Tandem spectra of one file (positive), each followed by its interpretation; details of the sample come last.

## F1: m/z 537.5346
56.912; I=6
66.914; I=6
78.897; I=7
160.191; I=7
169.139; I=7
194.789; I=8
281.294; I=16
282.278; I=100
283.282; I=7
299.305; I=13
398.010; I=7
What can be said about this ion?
Likely formula C34H68N2O2 ([M+H]+, ion C34H69N2O2+). Class: Fatty Acyls. A better scan would help confirm this. Confidence 0.73. Observed at 9.2 min.
Possible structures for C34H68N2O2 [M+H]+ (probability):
N-[2-(hexadecanoylamino)ethyl]hexadecanamide, CCCCCCCCCCCCCCCC(=O)NCCNC(=O)CCCCCCCCCCCCCCC: 46%
2-hexyl-N-[2-(2-hexyldecanoylamino)ethyl]decanamide, CCCCCCCCC(CCCCCC)C(=O)NCCNC(=O)C(CCCCCC)CCCCCCCC: 13%
2-pentyl-N-[2-(2-pentylundecanoylamino)ethyl]undecanamide, CCCCCCCCCC(CCCCC)C(=O)NCCNC(=O)C(CCCCC)CCCCCCCCC: 3%
none of these: 38%
Assigned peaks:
299.305 = C18H39N2O+
282.278 = C18H36NO+
281.294 = C18H37N2+

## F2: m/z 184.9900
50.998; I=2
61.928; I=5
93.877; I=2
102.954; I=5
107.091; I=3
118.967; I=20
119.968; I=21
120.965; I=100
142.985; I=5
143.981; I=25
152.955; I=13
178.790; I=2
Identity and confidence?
Reads as inorganic or metal-containing ion. Confidence 0.80. Observed at 9.3 min.

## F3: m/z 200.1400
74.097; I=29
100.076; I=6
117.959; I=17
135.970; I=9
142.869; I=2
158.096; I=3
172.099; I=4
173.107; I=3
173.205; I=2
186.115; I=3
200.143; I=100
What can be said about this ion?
Low-mass fragments fit 100.076 C5H10NO+, 74.097 C4H12N+. Observed at 9.3 min.

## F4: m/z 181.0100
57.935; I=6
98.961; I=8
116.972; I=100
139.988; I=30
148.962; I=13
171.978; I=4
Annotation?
Reads as inorganic or metal-containing ion. Confidence 0.80. Observed at 9.3 min.

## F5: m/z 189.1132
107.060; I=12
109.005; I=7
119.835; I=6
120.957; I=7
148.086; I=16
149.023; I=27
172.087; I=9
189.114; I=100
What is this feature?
Composition C10H13N4+; not identified further. A better scan would help confirm this. Observed at 9.3 min.

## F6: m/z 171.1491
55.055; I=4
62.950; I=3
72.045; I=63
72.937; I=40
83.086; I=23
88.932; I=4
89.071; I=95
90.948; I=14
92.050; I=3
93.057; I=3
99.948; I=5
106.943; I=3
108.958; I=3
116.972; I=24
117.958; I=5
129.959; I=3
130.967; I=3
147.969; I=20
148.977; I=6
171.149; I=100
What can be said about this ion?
[M+H]+ of C9H18N2O; best candidate, uncertain: 3-Cyclohexyl-1,1-dimethylurea, CN(C)C(=O)NC1CCCCC1. Confidence 0.59. Observed at 9.4 min.
Possible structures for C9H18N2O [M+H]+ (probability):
3-Cyclohexyl-1,1-dimethylurea, CN(C)C(=O)NC1CCCCC1: 59%
none of these: 41%
Assigned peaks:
171.149 = C9H19N2O+ (precursor)
89.071 = C3H9N2O+
83.086 = C6H11+
72.045 = C3H6NO+

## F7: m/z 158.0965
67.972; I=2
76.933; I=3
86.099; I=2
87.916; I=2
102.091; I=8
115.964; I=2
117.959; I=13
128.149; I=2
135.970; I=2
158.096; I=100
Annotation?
Reads as inorganic or metal-containing ion. Confidence 0.80. Observed at 9.4 min.

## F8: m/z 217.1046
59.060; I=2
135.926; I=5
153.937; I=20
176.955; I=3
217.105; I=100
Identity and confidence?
Reads as inorganic or metal-containing ion. A better scan would help confirm this. Confidence 0.78. Observed at 9.4 min.

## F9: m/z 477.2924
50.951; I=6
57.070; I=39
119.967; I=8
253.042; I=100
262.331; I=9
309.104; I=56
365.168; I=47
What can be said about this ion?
Ion formula probably C28H43FO3P+. Confidence 0.62. Observed at 9.4 min.
Possible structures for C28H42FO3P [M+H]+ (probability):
CC(C)(C)c1ccc(OP(=O)(F)Oc2ccc(C(C)(C)C)cc2C(C)(C)C)c(C(C)(C)C)c1: 49%
none of these: 51%
Assigned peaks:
365.168 = C20H27FO3P+
309.104 = C16H19FO3P+
57.070 = C4H9+

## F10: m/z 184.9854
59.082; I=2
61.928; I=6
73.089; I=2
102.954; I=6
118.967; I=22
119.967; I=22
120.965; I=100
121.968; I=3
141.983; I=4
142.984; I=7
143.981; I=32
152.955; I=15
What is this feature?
Reads as inorganic or metal-containing ion. Confidence 0.80. Observed at 9.5 min.

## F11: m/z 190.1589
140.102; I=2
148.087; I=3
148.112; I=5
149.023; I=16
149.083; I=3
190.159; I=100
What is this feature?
Composition C13H20N+; not identified further. A better scan would help confirm this. Observed at 9.5 min.

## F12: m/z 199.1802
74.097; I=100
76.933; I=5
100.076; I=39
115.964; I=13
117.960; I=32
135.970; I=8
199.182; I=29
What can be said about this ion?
Likely formula C11H22N2O ([M+H]+, ion C11H23N2O+). Class: Organic carbonic acids and derivatives. Confidence 0.76. Observed at 9.5 min.
Possible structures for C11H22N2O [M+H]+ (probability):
3-cyclohexyl-1,1-diethylurea, CCN(CC)C(=O)NC1CCCCC1: 49%
none of these: 51%
Assigned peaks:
199.182 = C11H23N2O+ (precursor)
100.076 = C5H10NO+
74.097 = C4H12N+

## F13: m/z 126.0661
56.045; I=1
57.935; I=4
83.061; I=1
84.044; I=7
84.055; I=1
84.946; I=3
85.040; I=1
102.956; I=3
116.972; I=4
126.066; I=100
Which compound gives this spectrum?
Likely formula C5H7N3O ([M+H]+, ion C5H8N3O+). Observed at 9.5 min.

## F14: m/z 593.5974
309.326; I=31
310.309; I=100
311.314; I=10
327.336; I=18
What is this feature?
Likely CCCCCCCCCCCCCCCCCC(=O)NCCNC(=O)CCCCCCCCCCCCCCCCC or a close isomer (C38H76N2O2, [M+H]+). Class: Fatty Acyls. Confidence 0.75. Observed at 9.6 min.
Possible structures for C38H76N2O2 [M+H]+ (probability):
CCCCCCCCCCCCCCCCCC(=O)NCCNC(=O)CCCCCCCCCCCCCCCCC: 75%
none of these: 25%
Assigned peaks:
327.336 = C20H43N2O+
310.309 = C20H40NO+
309.326 = C20H41N2+

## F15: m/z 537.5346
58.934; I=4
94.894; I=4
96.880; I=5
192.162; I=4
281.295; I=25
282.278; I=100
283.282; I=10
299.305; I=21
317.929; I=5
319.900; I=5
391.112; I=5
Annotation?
Tentatively N-[2-(hexadecanoylamino)ethyl]hexadecanamide, CCCCCCCCCCCCCCCC(=O)NCCNC(=O)CCCCCCCCCCCCCCC or a related isomer (C34H68N2O2, [M+H]+). Class: Fatty Acyls. Confidence 0.67. Observed at 9.6 min.
Possible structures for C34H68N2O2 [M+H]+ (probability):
N-[2-(hexadecanoylamino)ethyl]hexadecanamide, CCCCCCCCCCCCCCCC(=O)NCCNC(=O)CCCCCCCCCCCCCCC: 67%
none of these: 33%
Assigned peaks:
299.305 = C18H39N2O+
282.278 = C18H36NO+
281.295 = C18H37N2+

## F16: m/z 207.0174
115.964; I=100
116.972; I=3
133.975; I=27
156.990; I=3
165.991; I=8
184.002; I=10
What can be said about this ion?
Reads as inorganic or metal-containing ion. Confidence 0.80. Observed at 9.6 min.

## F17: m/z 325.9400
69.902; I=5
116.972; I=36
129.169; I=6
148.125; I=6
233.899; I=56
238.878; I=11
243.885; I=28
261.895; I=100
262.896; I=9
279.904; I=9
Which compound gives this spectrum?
Reads as inorganic or metal-containing ion. Confidence 0.80. Observed at 9.6 min.

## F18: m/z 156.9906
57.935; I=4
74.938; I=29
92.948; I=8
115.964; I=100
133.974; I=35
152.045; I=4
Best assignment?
Reads as inorganic or metal-containing ion. Confidence 0.80. Observed at 9.6 min.

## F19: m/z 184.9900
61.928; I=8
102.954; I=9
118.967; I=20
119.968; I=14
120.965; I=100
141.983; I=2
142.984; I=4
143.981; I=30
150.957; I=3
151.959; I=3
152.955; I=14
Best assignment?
Reads as inorganic or metal-containing ion. Confidence 0.80. Observed at 9.6 min.

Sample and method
Source: Rattus
Acquired on: Q Exactive
Preparation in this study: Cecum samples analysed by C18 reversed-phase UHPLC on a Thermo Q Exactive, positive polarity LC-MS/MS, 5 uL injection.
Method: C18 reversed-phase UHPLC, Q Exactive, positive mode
Material: cecum
Dataset: SEED - Rat Cecum
Accession: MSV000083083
